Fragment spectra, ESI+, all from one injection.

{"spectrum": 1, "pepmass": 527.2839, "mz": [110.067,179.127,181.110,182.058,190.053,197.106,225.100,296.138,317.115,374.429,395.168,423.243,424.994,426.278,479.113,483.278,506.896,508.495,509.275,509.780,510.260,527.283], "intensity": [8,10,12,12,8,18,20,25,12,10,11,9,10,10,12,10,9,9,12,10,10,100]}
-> Precursor loses H2O to 509.275. Candidate ion formulas, none certain: C28H39N4O6+ (score 0.23, explains 63%); C26H40N4NaO6+ (score 0.21, explains 72%); C29H37F2N4O3+ (score 0.11, explains 68%). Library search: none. RT = 2.1 min

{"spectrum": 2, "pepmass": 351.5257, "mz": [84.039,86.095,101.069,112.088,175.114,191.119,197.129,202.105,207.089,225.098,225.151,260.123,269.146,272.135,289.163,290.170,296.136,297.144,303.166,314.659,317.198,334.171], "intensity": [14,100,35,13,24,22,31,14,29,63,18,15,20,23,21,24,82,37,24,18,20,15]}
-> Fragments with one fitting formula: 101.069 C4H9N2O+, 86.095 C5H12N+. Possible markers: 86.095 (leucine or isoleucine immonium). Formula: undetermined. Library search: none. RT = 2.1 min

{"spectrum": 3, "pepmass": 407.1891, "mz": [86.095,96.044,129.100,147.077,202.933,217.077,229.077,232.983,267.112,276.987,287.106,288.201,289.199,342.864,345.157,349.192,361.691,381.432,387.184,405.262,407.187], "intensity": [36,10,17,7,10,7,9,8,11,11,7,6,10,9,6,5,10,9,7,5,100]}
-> Precursor loses HF to 387.184. Fragments with one fitting formula: 86.095 C5H12N+. Possible markers: 86.095 (leucine or isoleucine immonium). Formula: undetermined. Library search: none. RT = 2.4 min

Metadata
Sample origin: Homo sapiens
Acquired on: maXis
Preparation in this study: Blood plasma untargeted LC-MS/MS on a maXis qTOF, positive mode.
Sample: material: blood plasma; treatment: probe drugs (omeprazole, dextromethorphan, caffeine, midazolam); clinical group: after antibiotics; method: LC-MS/MS positive mode maXis; time: 120 min after dosing
Project: INN - Drug Metabolism Blood
Keywords: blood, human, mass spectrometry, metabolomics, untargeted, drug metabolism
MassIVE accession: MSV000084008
